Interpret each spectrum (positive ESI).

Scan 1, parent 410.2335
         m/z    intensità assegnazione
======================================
    109.0647          100     C7H9O+
    203.1072           35  C13H15O2+
    126.0913           22   C7H12NO+
    206.1181           22 C12H16NO2+
    410.2361           20 C25H32NO4+ precursor
     98.0600           14    C5H8NO+
    267.1335           13
    272.1643            8 C17H22NO2+ (C8H10O2 lost)
    274.1813            7 C17H24NO2+ (C8H8O2 lost)
    300.1602            6 C18H22NO3+ (C7H10O lost)
    177.0915            6  C11H13O2+
    230.1547            6 C15H20NO+ (C10H12O3 lost)
    201.0905            6  C13H13O2+
    336.2170            6
    340.1923            6
    258.1495            5 C16H20NO2+ (C9H12O2 lost)
    137.0599            5    C8H9O2+
     82.0653            5     C5H8N+
    161.0965            5   C11H13O+
    189.0913            5  C12H13O2+
    208.1335            4
    147.0813            4
    164.1075            4
    110.0963            3
    175.0768            3
    145.1016            3
Call: Ion formula probably C25H32NO4+. Retention time: 519 s.

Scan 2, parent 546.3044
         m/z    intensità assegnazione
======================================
    468.2743          100 C28H38NO5+ (C2H6O3 lost)
    546.3048           97 C30H44NO8+ precursor
    486.2837           62 C28H40NO6+ (C2H4O2 lost)
    528.2947           50 C30H42NO7+ (H2O lost)
    153.0523           44
    338.2105           44 C22H28NO2+
    398.2324           38 C24H32NO4+ (C6H12O4 lost)
     98.0599           20    C5H8NO+
    428.2443           13 C25H34NO5+ (C5H10O3 lost)
    340.1893           10 C21H26NO3+
    208.1334            9 C12H18NO2+
    154.0865            9  C8H12NO2+
    396.2585            7 C18H38NO8+ (C12H6 lost)
    338.2501            7
    316.2284            6 C20H30NO2+
    121.9740            6
    142.1150            5
Call: Ion formula probably C30H44NO8+. This scan alone may not settle the call. Retention time: 524 s.

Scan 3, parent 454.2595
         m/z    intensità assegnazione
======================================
     98.0600          100    C5H8NO+
    154.0864           92  C8H12NO2+
    128.1070           68   C7H14NO+
    394.2398           65
    187.1122           54   C13H15O+
    110.0964           50    C7H12N+
     99.0439           45    C5H7O2+
    297.1861           43 C20H25O2+ (C7H11NO3 lost)
    109.0648           42     C7H9O+
    279.1755           36 C20H23O+ (C7H13NO4 lost)
    126.0914           36   C7H12NO+
    173.0966           34   C12H13O+
    159.0808           28   C11H11O+
    185.0966           24   C13H13O+
    208.1338           24 C12H18NO2+
    239.1440           23   C17H19O+
    157.1014           22    C12H13+
    145.1012           20    C11H13+
    314.2131           18
    268.1560           17
    221.1337           16
    180.1387           16  C11H18NO+
    136.0756           15   C8H10NO+
    227.1440           15
    123.0807           14    C8H11O+
    199.1121           14   C14H15O+
    225.1286           14
    121.0649           14     C8H9O+
    119.0853           13     C9H11+
     97.0647           13     C6H9O+
     81.0699           13      C6H9+
    143.0857           12    C11H11+
    195.1185           12
    241.1596           12   C17H21O+
     74.0600           12    C3H8NO+
    183.1169           12    C14H15+
Call: Tentatively C=C1CC2(CO2)C(O)C(C=CC(C)=CCC2OC(C)C(NC(=O)C=CC(C)OC(C)=O)CC2C)O1 or a related isomer (C27H39NO7, [M+H-2H2O]+). Retention time: 522 s.
Candidates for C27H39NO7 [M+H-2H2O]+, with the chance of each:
  C=C1CC2(CO2)C(O)C(C=CC(C)=CCC2OC(C)C(NC(=O)C=CC(C)OC(C)=O)CC2C)O1, p=0.32
  other, p=0.68

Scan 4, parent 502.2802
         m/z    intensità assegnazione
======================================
    398.2696          100 C25H36NO3+ (C3H4O4 lost)
     98.0601           69    C5H8NO+
    154.0864           45  C8H12NO2+
    128.1071           44   C7H14NO+
    304.1913           38 C18H26NO3+ (C10H14O4 lost)
    110.0965           33    C7H12N+
    442.2593           30 C26H36NO5+ (C2H4O2 lost)
    208.1335           18 C12H18NO2+
    180.1387           18  C11H18NO+
     95.0491           16     C6H7O+
    268.1550           15 C14H22NO4+
    159.1170           15    C12H15+
    145.1013           15    C11H13+
     99.0441           13    C5H7O2+
    109.0648           13     C7H9O+
    157.1014           12    C12H13+
    185.1328           12    C14H17+
    380.2593           12 C25H34NO2+ (C3H6O5 lost)
     81.0699           11      C6H9+
    225.1643            9    C17H21+
    171.1172            9    C13H15+
    173.1329            9    C13H17+
    107.0856            9     C8H11+
     93.0699            9      C7H9+
     69.0699            9      C5H9+
     95.0855            8     C7H11+
    119.0856            8     C9H11+
    131.0857            8    C10H11+
    161.0963            8   C11H13O+
    105.0698            8      C8H9+
    143.0856            8    C11H11+
    183.1172            8    C14H15+
     81.0335            7     C5H5O+
    199.1485            7    C15H19+
    133.1014            7    C10H13+
    147.1169            6    C11H15+
Call: Tentatively CC(=O)OC(C)C=CC(=O)NC1CC(C)C(CC=C(C)C=CC2OC(CC=O)CC3(CO3)C2O)OC1C or a related isomer (C28H41NO8, [M+H-H2O]+). Retention time: 526 s.
Candidates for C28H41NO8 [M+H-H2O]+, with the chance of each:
  Thailanstatin D, CC(=O)OC(C)C=CC(=O)NC1CC(C)C(CC=C(C)C=CC2CC3(CO3)CC(CC(=O)O)O2)OC1C, p=0.19
  CC(=O)OC(C)C=CC(=O)NC1CC(C)C(CC=C(C)C=CC2OC(CC=O)CC3(CO3)C2O)OC1C, p=0.07
  Spliceostatin D, C=C1CC(CC(=O)O)OC(C=CC(C)=CCC2OC(C)C(NC(=O)C=CC(C)OC(C)=O)CC2C)C1O, p=0.06
  other, p=0.68

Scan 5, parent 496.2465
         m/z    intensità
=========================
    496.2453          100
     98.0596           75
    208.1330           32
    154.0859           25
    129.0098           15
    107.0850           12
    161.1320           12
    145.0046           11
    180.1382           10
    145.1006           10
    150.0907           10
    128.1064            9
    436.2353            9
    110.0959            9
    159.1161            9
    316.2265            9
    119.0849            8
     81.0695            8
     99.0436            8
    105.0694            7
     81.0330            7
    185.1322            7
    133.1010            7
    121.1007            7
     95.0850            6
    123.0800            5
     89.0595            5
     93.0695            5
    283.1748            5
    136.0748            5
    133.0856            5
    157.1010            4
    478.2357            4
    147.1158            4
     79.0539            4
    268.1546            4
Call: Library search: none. Tentative formulas, best first: C25H39NO7P+ 0.87. If right, neutral C25H38NO7P, [M+H]+. Under C25H39NO7P+: fragment formulas: 478.2357 C25H37NO6P+, 316.2265 C20H30NO2+, 268.1546 C14H22NO4+, 208.1330 C12H18NO2+, 185.1322 C14H17+, 180.1382 C11H18NO+, 161.1320 C12H17+, 159.1161 C12H15+, 157.1010 C12H13+, 154.0859 C8H12NO2+, 150.0907 C9H12NO+, 147.1158 C11H15+, 145.1006 C11H13+, 145.0046 C5H6O3P+, 136.0748 C8H10NO+, 133.1010 C10H13+, 128.1064 C7H14NO+, 123.0800 C8H11O+, 121.1007 C9H13+, 119.0849 C9H11+, 110.0959 C7H12N+, 107.0850 C8H11+, 105.0694 C8H9+, 99.0436 C5H7O2+, 98.0596 C5H8NO+, 95.0850 C7H11+, 93.0695 C7H9+, 81.0695 C6H9+, 81.0330 C5H5O+, 79.0539 C6H7+. Retention time: 519 s.

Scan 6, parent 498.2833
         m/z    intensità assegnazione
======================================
    438.2641          100 C27H36NO4+ (H5NaO2 lost)
    498.2831           78 C27H41NNaO6+ precursor
    340.1898           36 C21H26NO3+ (C6H15NaO3 lost)
     98.0600           34    C5H8NO+
    394.2358           26
    326.2784           22
    420.2167           19
     89.0597           18
    208.1340           17 C12H18NO2+
    398.2719           16
    454.2581           15
    126.0915           14   C7H12NO+
    109.0650           12     C7H9O+
    368.2197           11 C21H31NNaO3+ (C6H10O3 lost)
    145.1012           10    C11H13+
     99.0441            9    C5H7O2+
     95.0493            8     C6H7O+
    400.2102            8
    133.0862            8
    154.0858            8  C8H12NO2+
     98.9842            7
    110.0968            7    C7H12N+
    224.1306            7
     93.0702            7      C7H9+
    382.2399            7
    171.1169            7    C13H15+
     95.0857            7     C7H11+
    372.2534            6 C23H34NO3+ (C4H7NaO3 lost)
     83.0857            6     C6H11+
    283.1754            6
    154.2024            6
    131.0824            5
Call: C27H41NNaO6+; most likely C27H41NO6 as [M+Na]+. No structure assigned. Retention time: 533 s.
Candidates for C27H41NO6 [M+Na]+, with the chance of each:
  CC(=O)OC(C)C=CC(=O)NC1CC(C)C(CC=C(C)C=CC2CC3(CCO2)OC3C)OC1C, p=0.31
  CC(=O)OC(C)C=CC(=O)NC1CC(C)C(CC=CC=CC2CC3(CC(C)O2)OC3C)OC1C, p=0.08
  other, p=0.61

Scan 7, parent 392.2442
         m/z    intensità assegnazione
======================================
     98.0599          100    C5H8NO+
    332.2229           80 C20H30NO3+ (C2H4O2 lost)
    159.1170           25    C12H15+
    105.0698           18      C8H9+
    107.0854           17     C8H11+
     95.0855           16     C7H11+
    119.0858           15     C9H11+
    149.0232           13    C8H5O3+
    208.1337           12 C12H18NO2+ (C10H16O3 lost)
     91.0543           12      C7H7+
    145.1009           11    C11H13+
     81.0699           10      C6H9+
     93.0696           10      C7H9+
    173.1333            9    C13H17+
    147.1168            9    C11H15+
    157.1011            9    C12H13+
    133.1007            8    C10H13+
    109.0649            8     C7H9O+
     99.0437            7    C5H7O2+
    154.0864            7  C8H12NO2+
    150.0274            7
    121.1011            7     C9H13+
    314.2135            7
    123.0804            6    C8H11O+
     89.0595            6
     95.0486            5     C6H7O+
    234.1859            5 C15H24NO+ (C7H10O4 lost)
    359.2425            5
Call: C22H34NO5+; most likely C22H33NO5 as [M+H]+. No structure assigned. Retention time: 530 s.

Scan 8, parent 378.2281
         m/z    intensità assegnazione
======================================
     98.0600          100    C5H8NO+
    318.2063           91 C19H28NO3+ (C2H4O2 lost)
    145.1012           30    C11H13+
    208.1333           24 C12H18NO2+ (C9H14O3 lost)
     81.0699           17      C6H9+
    154.0863           16  C8H12NO2+
     93.0699           16      C7H9+
    119.0855           15     C9H11+
    159.1169           15    C12H15+
     99.0441           15    C5H7O2+
    107.0855           14     C8H11+
    121.1012           12     C9H13+
    105.0699           11      C8H9+
     95.0855           10     C7H11+
    150.0914            9   C9H12NO+
    133.1012            8    C10H13+
     95.0491            8     C6H7O+
    109.0648            7     C7H9O+
    157.1013            7    C12H13+
     81.0335            6     C5H5O+
    185.1326            6 C14H17+ (C7H15NO5 lost)
    143.0856            6    C11H11+
    135.1168            6    C10H15+
    180.1384            5 C11H18NO+ (C10H14O4 lost)
    161.1326            5    C12H17+
    163.1118            5   C11H15O+
    110.0964            5    C7H12N+
    111.0804            5    C7H11O+
    131.0854            5    C10H11+
    123.0805            5    C8H11O+
     97.0648            4     C6H9O+
    149.0962            4   C10H13O+
    147.1168            4    C11H15+
    161.0962            4   C11H13O+
     99.0804            4    C6H11O+
    192.1383            4 C12H18NO+ (C9H14O4 lost)
Call: C21H32NO5+; most likely C21H31NO5 as [M+H]+. No structure assigned. Retention time: 521 s.
Candidates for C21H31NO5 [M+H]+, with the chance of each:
  CC(=O)OC(C)C=CC(=O)NC1CC(C)C(CC=C(C)C=CC=O)OC1C (in silico), p=0.18
  other, p=0.82

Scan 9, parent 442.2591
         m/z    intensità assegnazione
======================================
     89.0596          100    C4H9O2+
    133.0860           69   C6H13O3+
     98.0600           21    C5H8NO+
     71.0854           19     C5H11+
    313.1873           15 C16H27NO5+•
    101.0596           15    C5H9O2+
    239.1496           11
    119.0703           10   C5H11O3+
    442.2605           10 C19H41NO8P+ precursor
    398.2714           10
     75.0439            9    C3H7O2+
     87.0439            9    C4H7O2+
    154.0865            8  C8H12NO2+
    177.1128            7   C8H17O4+
    159.1166            6    C12H15+
    177.0551            6   C10H9O3+
    195.1225            6   C8H19O5+
    425.3143            6
     95.0854            5     C7H11+
     83.0492            5     C5H7O+
    312.1584            5 C12H27NO6P+ (C7H14O2 lost)
    382.1995            4 C16H33NO7P+ (C3H8O lost)
    110.0965            4
    180.1386            4
    208.1342            4
    145.1010            4
    107.0858            3
    109.0647            3
    221.1396            3
     81.0698            3
    163.0970            3
     81.0334            3
Call: Ion formula probably C19H41NO8P+. This scan alone may not settle the call. Retention time: 527 s.

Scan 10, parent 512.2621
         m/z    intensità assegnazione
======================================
    454.2584          100 C27H36NO5+ (H3NaO2 lost)
    436.2477           30
    394.2379           23 C25H32NO3+ (C2H7NaO4 lost)
     98.0599           22    C5H8NO+
    340.1897           18
    414.2652           18 C25H36NO4+ (C2H3NaO3 lost)
    496.2664           13
    342.1971           12  C25H26O+•
    208.1336            9 C12H18NO2+
    384.2172            8 C23H30NO4+ (C4H9NaO3 lost)
    341.1942            8
    154.0869            7  C8H12NO2+
     89.0599            6
    372.2555            6
    454.3219            6
    338.2097            4 C20H29NNaO2+ (C7H10O5 lost)
    400.2120            4
    119.0862            4
    142.1414            4
     99.0440            3
    149.0735            3
Call: C27H39NNaO7+; most likely C27H39NO7 as [M+Na]+. No structure assigned. This scan alone may not settle the call. Retention time: 521 s.
Candidates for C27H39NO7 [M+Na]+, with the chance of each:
  C=C1CC2(CO2)C(O)C(C=CC(C)=CCC2OC(C)C(NC(=O)C=CC(C)OC(C)=O)CC2C)O1, p=0.31
  CC(=O)OC(C)C=CC(=O)NC1CCC(CC=C(C)C=CC2OC3(CC3)CC3(CO3)C2O)OC1C, p=0.06
  other, p=0.63

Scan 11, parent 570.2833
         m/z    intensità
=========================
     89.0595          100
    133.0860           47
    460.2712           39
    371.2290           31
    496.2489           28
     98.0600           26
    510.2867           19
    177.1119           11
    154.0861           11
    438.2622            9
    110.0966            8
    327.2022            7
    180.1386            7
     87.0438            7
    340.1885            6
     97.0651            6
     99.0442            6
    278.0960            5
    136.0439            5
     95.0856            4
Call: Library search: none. No confident formula. By mass alone: 154.0861 C8H12NO2+, 133.0860 C6H13O3+, 110.0966 C7H12N+, 99.0442 C5H7O2+, 98.0600 C5H8NO+, 97.0651 C6H9O+, 89.0595 C4H9O2+, 87.0438 C4H7O2+. Retention time: 525 s.

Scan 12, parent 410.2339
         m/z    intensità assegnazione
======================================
     98.0600          100    C5H8NO+
    203.1071           32  C13H15O2+
    154.0863           25  C8H12NO2+
    109.0648           18     C7H9O+
    128.1071           18   C7H14NO+
    136.0757           12   C8H10NO+
    110.0964           12    C7H12N+
    119.0853           11     C9H11+
    185.0963           11   C13H13O+
    110.0681           11
    177.0913           11  C11H13O2+
    107.0857           10     C8H11+
    159.1171           10    C12H15+
    208.1342            8
    157.0996            8
    150.0911            8   C9H12NO+
    239.1424            7 C17H19O+ (C8H13NO3 lost)
     81.0334            7     C5H5O+
    105.0699            7      C8H9+
    161.0966            7   C11H13O+
    145.1012            7    C11H13+
    121.0647            7     C8H9O+
    180.1385            7  C11H18NO+
     95.0491            7     C6H7O+
     81.0698            7      C6H9+
    133.1016            7    C10H13+
     74.0599            7    C3H8NO+
    225.1270            6 C16H17O+ (C9H15NO3 lost)
    181.1015            6    C14H13+
    126.0907            6   C7H12NO+
     93.0697            6      C7H9+
    169.1014            5    C13H13+
    394.2415            5
    197.1335            5
    137.0599            5    C8H9O2+
    173.0951            5   C12H13O+
Call: Ion formula probably C25H32NO4+. This scan alone may not settle the call. Retention time: 523 s.

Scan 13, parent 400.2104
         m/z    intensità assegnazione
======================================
    340.1897          100
    400.2116           59 C21H31NNaO5+ precursor
     98.0599           46    C5H8NO+
    318.2076           40 C19H28NO3+ (C2H3NaO2 lost)
    145.1013           13    C11H13+
    208.1337           13 C12H18NO2+ (C9H13NaO3 lost)
    154.0864           10  C8H12NO2+
     81.0697            9      C6H9+
     99.0439            8    C5H7O2+
    270.1475            8
    159.1171            8    C12H15+
    119.0853            6     C9H11+
    121.1012            6     C9H13+
    107.0855            5     C8H11+
     93.0698            5      C7H9+
    105.0699            5      C8H9+
    150.0915            3
    133.1010            3
    157.1016            3
     95.0854            3
    163.1119            3
    109.0648            3
Call: Ion formula probably C21H31NNaO5+. Retention time: 522 s.

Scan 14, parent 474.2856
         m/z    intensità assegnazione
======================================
    414.2643          100 C25H36NO4+ (C2H4O2 lost)
     98.0597           79    C5H8NO+
    154.0860           24  C8H12NO2+
    145.1007           15    C11H13+
    159.1166           15    C12H15+
    128.1065           12   C7H14NO+
    107.0851           11     C8H11+
    110.0961           10    C7H12N+
    119.0852            9     C9H11+
    157.1008            9    C12H13+
    105.0694            9      C8H9+
    474.2855            9 C27H40NO6+ precursor
     99.0437            8    C5H7O2+
     93.0695            8      C7H9+
     81.0694            8      C6H9+
    131.0850            8    C10H11+
    183.1169            8    C14H15+
    208.1330            7 C12H18NO2+
     95.0851            7     C7H11+
    187.1116            7   C13H15O+
    316.2267            7 C20H30NO2+ (C7H10O4 lost)
    121.1009            6     C9H13+
    396.2542            6 C25H34NO3+ (C2H6O3 lost)
    133.1008            6    C10H13+
    143.0855            6    C11H11+
    180.1383            6  C11H18NO+
    135.0799            5    C9H11O+
    147.1165            5    C11H15+
    136.0753            5   C8H10NO+
    171.1166            5    C13H15+
    199.1476            5    C15H19+
    185.1328            5    C14H17+
     97.0644            5     C6H9O+
    109.0644            4     C7H9O+
     95.0488            4     C6H7O+
    147.0802            4   C10H11O+
Call: Tentatively CC(=O)OC(C)C=CC(=O)NC1CC(C)C(CC=C(C)C=CC2OC(C)CC3(CO3)C2O)OC1C or a related isomer (C27H41NO7, [M+H-H2O]+). Retention time: 527 s.
Candidates, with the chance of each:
  CC(=O)OC(C)C=CC(=O)NC1CC(C)C(CC=C(C)C=CC2OC(C)CC3(CO3)C2O)OC1C as [M+H-H2O]+, p=0.11
  CC(=O)OC(C)C=CC(=O)NC1CC(C)C(CC=C(C)C=CC2CC3(CO3)CC(C)(O)O2)OC1C as [M+H-H2O]+, p=0.04
  CC(=O)OC(C)C=CC(=O)NC1CC(C)C(CC=C(C)C=CC2CC3(C=C(C)O2)CO3)OC1C as [M+H]+ (in silico), p=0.03
  other, p=0.82

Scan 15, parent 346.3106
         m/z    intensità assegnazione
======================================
     91.0542          100      C7H7+
    346.3107           33 C23H40NO+ precursor
    254.2482           33 C16H32NO+ (C7H8 lost)
Call: C23H40NO+; most likely C23H40NO as [M]+. No structure assigned. Retention time: 531 s.
Candidates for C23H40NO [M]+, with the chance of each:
  CC(=O)CCCCCCCCCCCC[N+](C)(C)Cc1ccccc1, p=0.06
  CCCCCCCCCCCC(=O)CC[N+](C)(C)Cc1ccccc1 (in silico), p=0.04
  CCCCCCCCC(=O)CCCCC[N+](C)(C)Cc1ccccc1 (in silico), p=0.03
  other, p=0.87

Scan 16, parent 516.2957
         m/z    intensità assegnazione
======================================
    443.2643          100
     98.0599           84    C5H8NO+
    154.0863           73  C8H12NO2+
    128.1070           32   C7H14NO+
    155.0895           29
    110.0964           25    C7H12N+
     99.0634           22
    141.0546           22    C7H9O3+
     99.0439           19    C5H7O2+
    363.2383           17 C18H35O7+ (C11H7N lost)
    166.0865           14  C9H12NO2+
    425.2563           13 C26H35NO4+•
    399.2737           13
    180.1384           12  C11H18NO+
     93.0698           11      C7H9+
     81.0698           11      C6H9+
    159.1168           10    C12H15+
    328.2000           10
    303.2150            9
    355.2454            9
    181.1427            9
    119.0858            9     C9H11+
    131.0855            9    C10H11+
    145.1010            9    C11H13+
     89.0597            8
    121.1012            8     C9H13+
    208.1337            8 C12H18NO2+
    157.1023            8
    183.1166            8    C14H15+
    283.1735            8
    315.2151            8  C17H31O5+
    199.1478            8    C15H19+
    129.1108            7
    442.2595            7 C26H36NO5+ (C3H6O2 lost)
     95.0486            7     C6H7O+
    198.1363            7
Call: Ion formula C29H42NO7+; adduct and structure open. This scan alone may not settle the call. Retention time: 535 s.

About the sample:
Source: Burkholderia
MS platform: Orbitrap ID-X
Extract: butanol
Method: Orbitrap ID-X LC-MS/MS
Medium: M9
Data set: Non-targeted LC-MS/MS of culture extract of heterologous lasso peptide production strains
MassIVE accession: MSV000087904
